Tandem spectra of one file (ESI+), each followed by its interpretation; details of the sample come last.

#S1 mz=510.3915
strong (>30%): 104.107 [C5H14NO+] 510.392 [C26H57NO6P+ (precursor)]
medium (5-30%): 184.074 [C5H15NO4P+]
weak (<5%): 125.000 [C2H6O4P+]
What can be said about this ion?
Probably LPC O-18:0, C26H56NO6P, as [M+H]+. RT = 604 s

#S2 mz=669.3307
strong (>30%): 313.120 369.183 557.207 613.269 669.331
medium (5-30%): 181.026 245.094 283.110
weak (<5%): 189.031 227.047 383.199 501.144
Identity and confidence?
Candidate ion formulas, none certain: C34H55O9P2+, score 0.18; C41H46N2NaO5+, score 0.13. Neutral losses: C4H8 to 613.269. RT = 537 s

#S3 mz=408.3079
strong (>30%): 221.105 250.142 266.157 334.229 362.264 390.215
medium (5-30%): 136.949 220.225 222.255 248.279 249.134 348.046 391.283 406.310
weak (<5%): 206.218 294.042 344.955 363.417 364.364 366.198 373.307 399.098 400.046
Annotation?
Composition C22H43NNaO4+; not identified further. Another ion of the same compound would help confirm this. RT = 593 s

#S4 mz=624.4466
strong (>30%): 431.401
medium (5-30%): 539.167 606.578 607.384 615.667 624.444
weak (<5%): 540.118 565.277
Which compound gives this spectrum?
Tentative composition C35H62NO8+. A better scan would help confirm this. Much of the strong signal is not assigned to this ion. RT = 591 s

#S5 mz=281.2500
strong (>30%): 95.085 [C7H11+ (loss of C11H22O2)] 109.101 [C8H13+ (loss of C10H20O2)] 245.227 [C18H29+ (loss of 2 H2O)] 263.237 [C18H31O+ (loss of H2O)] 281.247 [C18H33O2+ (precursor)]
medium (5-30%): 97.101 [C7H13+ (loss of C11H20O2)] 104.107 107.085 [C8H11+ (loss of C10H22O2)] 111.117 [C8H15+ (loss of C10H18O2)] 121.101 [C9H13+ (loss of C9H20O2)] 123.080 [C8H11O+ (loss of C10H22O)] 123.117 [C9H15+ (loss of C9H18O2)] 133.101 [C10H13+ (loss of C8H20O2)] 135.117 [C10H15+ (loss of C8H18O2)] 137.096 [C9H13O+ (loss of C9H20O)] 137.133 [C10H17+ (loss of C8H16O2)] 141.127 [C9H17O+ (loss of C9H16O)] 147.117 [C11H15+ (loss of C7H18O2)] 149.024 149.134 [C11H17+ (loss of C7H16O2)] 150.027 151.028 151.112 [C10H15O+ (loss of C8H18O)] 155.106 [C9H15O2+ (loss of C9H18)] 155.143 [C10H19O+ (loss of C8H14O)] 161.133 165.128 [C11H17O+ (loss of C7H16O)] 165.164 [C12H21+ (loss of C6H12O2)] 175.149 179.143 [C12H19O+ (loss of C6H14O)] 184.074 193.159 [C13H21O+ (loss of C5H12O)] 221.226 [C16H29+ (loss of C2H4O2)] 235.243 [C17H31+ (loss of CH2O2)] 240.100
weak (<5%): 125.133 [C9H17+ (loss of C9H16O2)]
Identity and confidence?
Tentative composition C18H33O2+. RT = 544 s

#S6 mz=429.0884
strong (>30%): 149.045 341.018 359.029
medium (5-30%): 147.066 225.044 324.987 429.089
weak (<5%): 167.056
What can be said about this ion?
Reads as siloxane background ion. RT = 566 s

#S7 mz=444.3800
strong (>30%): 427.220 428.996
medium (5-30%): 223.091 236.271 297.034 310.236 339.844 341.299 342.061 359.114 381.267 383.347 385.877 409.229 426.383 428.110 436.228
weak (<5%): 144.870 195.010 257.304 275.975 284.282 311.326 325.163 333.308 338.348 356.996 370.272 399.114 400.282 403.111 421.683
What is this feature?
Reads as siloxane background ion. A better scan would help confirm this. RT = 619 s

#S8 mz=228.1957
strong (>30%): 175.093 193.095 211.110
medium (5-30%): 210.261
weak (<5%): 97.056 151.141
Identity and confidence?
Tentative composition C13H26NO2+. A better scan would help confirm this. Much of the strong signal is not assigned to this ion. RT = 590 s

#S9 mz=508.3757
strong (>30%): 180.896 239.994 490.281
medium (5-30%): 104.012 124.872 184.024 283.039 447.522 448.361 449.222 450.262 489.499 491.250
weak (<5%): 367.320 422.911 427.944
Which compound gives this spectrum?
Tentative composition C26H55NO6P+. RT = 596 s

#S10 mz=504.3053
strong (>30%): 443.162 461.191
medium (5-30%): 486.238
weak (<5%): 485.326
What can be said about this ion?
Composition C23H48NNaO7P+; not identified further. A better scan would help confirm this. Much of the strong signal is not assigned to this ion. RT = 571 s

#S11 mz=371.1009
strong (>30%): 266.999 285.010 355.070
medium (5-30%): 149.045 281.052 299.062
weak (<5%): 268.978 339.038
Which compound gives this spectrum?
Reads as siloxane background ion. A better scan would help confirm this. RT = 612 s

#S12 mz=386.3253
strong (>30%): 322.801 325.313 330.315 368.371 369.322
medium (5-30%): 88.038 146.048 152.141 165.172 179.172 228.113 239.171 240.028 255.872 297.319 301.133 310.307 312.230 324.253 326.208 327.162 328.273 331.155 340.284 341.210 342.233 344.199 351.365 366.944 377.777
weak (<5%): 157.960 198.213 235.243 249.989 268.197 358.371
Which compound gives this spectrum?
Tentative composition C22H44NO4+. Much of the strong signal is not assigned to this ion. RT = 600 s

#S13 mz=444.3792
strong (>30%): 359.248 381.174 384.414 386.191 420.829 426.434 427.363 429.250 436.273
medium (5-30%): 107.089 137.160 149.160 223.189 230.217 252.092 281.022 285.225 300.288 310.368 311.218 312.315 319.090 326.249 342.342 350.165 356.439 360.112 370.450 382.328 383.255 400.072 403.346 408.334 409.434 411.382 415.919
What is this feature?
Reads as siloxane background ion. A better scan would help confirm this. RT = 595 s

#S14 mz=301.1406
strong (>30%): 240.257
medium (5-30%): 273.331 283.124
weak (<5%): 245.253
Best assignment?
Tentative composition C16H22NaO4+. A better scan would help confirm this. Much of the strong signal is not assigned to this ion. RT = 550 s

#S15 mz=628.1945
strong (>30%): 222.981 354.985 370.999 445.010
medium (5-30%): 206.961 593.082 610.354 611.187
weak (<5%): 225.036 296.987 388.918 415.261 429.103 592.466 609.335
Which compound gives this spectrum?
Reads as siloxane background ion. A better scan would help confirm this. RT = 608 s

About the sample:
Organism or sample type: Homo sapiens
MS platform: LTQ Velos ETD
Preparation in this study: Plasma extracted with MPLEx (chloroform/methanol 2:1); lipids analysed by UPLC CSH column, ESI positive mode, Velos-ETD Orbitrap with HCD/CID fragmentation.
Material: blood plasma
Clinical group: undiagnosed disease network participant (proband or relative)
Method: LC-MS/MS lipidomics, positive mode
Data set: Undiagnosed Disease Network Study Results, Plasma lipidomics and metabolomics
